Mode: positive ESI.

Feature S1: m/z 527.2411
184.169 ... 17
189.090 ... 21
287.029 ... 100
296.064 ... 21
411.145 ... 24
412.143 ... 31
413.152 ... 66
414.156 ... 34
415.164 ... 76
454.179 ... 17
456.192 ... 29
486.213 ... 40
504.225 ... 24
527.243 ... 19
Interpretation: No confident formula. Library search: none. Retention time: 471 s.

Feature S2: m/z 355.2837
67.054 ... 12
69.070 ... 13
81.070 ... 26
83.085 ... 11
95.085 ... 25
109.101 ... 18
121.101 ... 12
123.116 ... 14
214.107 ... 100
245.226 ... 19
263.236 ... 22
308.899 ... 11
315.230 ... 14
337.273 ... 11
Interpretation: The ion is C21H39O4+. Retention time: 474 s.
Peaks:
- 337.273: C21H37O3+
- 263.236: C18H31O+
- 245.226: C18H29+
- 123.116: C9H15+
- 121.101: C9H13+
- 109.101: C8H13+
- 95.085: C7H11+
- 83.085: C6H11+
- 81.070: C6H9+
- 69.070: C5H9+
- 67.054: C5H7+

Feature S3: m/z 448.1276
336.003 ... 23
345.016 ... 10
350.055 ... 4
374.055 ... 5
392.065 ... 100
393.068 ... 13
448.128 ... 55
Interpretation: Reads as metal adduct ion. Retention time: 464 s.

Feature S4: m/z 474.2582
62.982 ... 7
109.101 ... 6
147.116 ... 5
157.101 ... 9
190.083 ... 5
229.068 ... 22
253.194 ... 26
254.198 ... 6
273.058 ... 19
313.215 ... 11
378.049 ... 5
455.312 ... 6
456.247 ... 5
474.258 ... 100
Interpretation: Losses from the precursor: H2O to 456.247. By mass alone: 157.101 C12H13+, 147.116 C11H15+, 109.101 C8H13+. No confident formula. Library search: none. Retention time: 477 s.

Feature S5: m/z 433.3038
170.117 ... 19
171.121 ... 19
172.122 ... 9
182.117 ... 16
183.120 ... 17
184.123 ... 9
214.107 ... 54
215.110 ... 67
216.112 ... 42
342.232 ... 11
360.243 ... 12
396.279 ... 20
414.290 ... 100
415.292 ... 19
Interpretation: By mass alone: 170.117 C9H16NO2+. No confident formula. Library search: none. Retention time: 470 s.

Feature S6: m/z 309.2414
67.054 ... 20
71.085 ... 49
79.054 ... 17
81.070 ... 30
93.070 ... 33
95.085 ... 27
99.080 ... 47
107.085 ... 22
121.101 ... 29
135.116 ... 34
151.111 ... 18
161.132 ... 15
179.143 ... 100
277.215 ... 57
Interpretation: A weak lead: FA 18:3;O methyl ester, C19H32O3, [M+H]+. Retention time: 461 s.
Peaks:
- 277.215: C18H29O2+
- 179.143: C12H19O+
- 161.132: C12H17+
- 151.111: C10H15O+
- 135.116: C10H15+
- 121.101: C9H13+
- 107.085: C8H11+
- 99.080: C6H11O+
- 95.085: C7H11+
- 93.070: C7H9+
- 81.070: C6H9+
- 79.054: C6H7+
- 71.085: C5H11+
- 67.054: C5H7+

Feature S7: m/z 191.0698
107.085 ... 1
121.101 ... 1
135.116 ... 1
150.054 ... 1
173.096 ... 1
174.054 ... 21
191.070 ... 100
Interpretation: Likely calcium adduct ion: CaC5H15N2O3+. Retention time: 478 s.

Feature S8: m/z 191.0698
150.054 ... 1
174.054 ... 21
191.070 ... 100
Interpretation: Likely calcium adduct ion: CaC5H15N2O3+. A better scan would help confirm this. Retention time: 467 s.

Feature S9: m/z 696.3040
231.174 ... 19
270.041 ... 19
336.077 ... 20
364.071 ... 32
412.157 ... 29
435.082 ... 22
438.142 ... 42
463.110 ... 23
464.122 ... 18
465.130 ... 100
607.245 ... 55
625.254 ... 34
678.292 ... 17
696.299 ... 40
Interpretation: No confident formula. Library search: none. Retention time: 467 s.

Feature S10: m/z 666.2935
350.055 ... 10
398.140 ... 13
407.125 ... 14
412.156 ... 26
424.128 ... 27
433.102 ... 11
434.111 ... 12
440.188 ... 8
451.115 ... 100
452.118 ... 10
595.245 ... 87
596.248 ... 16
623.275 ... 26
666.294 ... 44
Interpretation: No confident formula. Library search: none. Retention time: 464 s.

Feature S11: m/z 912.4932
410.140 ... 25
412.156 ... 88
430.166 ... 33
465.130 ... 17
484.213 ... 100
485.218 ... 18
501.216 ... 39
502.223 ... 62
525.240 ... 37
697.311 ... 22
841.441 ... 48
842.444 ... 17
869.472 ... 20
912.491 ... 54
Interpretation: No confident formula. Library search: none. Retention time: 466 s.

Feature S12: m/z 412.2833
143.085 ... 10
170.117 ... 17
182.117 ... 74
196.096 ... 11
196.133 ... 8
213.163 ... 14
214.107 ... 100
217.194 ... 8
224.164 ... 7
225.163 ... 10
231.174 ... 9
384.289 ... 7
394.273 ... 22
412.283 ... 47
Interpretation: The ion is C26H38NO3+. Likely class: Prenol lipids. Retention time: 466 s.
Peaks:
- 412.283: C26H38NO3+ (precursor)
- 394.273: C26H36NO2+
- 384.289: C25H38NO2+
- 231.174: C16H23O+
- 225.163: C17H21+
- 224.164: C13H22NO2+
- 217.194: C16H25+
- 213.163: C16H21+
- 196.133: C11H18NO2+
- 196.096: C10H14NO3+
- 182.117: C10H16NO2+
- 170.117: C9H16NO2+
- 143.085: C11H11+

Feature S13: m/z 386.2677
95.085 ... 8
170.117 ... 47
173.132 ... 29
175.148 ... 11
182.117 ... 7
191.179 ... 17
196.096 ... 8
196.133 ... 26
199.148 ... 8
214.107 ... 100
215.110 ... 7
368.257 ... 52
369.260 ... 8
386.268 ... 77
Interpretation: C24H36NO3+; most likely C24H35NO3 as [M+H]+. No structure assigned. Retention time: 464 s.
Peaks:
- 386.268: C24H36NO3+ (precursor)
- 368.257: C24H34NO2+
- 199.148: C15H19+
- 196.133: C11H18NO2+
- 196.096: C10H14NO3+
- 191.179: C14H23+
- 182.117: C10H16NO2+
- 175.148: C13H19+
- 173.132: C13H17+
- 170.117: C9H16NO2+
- 95.085: C7H11+

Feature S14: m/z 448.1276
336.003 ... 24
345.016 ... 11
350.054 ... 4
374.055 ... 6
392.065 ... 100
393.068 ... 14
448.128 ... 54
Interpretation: Reads as metal adduct ion. Retention time: 475 s.

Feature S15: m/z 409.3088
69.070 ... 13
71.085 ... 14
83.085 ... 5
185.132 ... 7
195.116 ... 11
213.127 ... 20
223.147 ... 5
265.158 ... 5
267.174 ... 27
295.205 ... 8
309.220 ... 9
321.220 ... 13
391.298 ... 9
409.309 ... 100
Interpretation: Ion formula probably C28H41O2+. A better scan would help confirm this. Retention time: 462 s.
Peaks:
- 409.309: C28H41O2+ (precursor)
- 391.298: C28H39O+
- 321.220: C23H29O+
- 309.220: C22H29O+
- 295.205: C21H27O+
- 267.174: C19H23O+
- 265.158: C19H21O+
- 223.147: C17H19+
- 213.127: C15H17O+
- 195.116: C15H15+
- 185.132: C14H17+
- 83.085: C6H11+
- 71.085: C5H11+
- 69.070: C5H9+

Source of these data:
Organism: Alternaria
Mass spectrometer: Q Exactive
Extract: ethyl acetate
Time: 3 weeks
Method: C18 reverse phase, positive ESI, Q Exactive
Material: fungal culture extract
Study: Chemical and Genetic Fungal Diversity
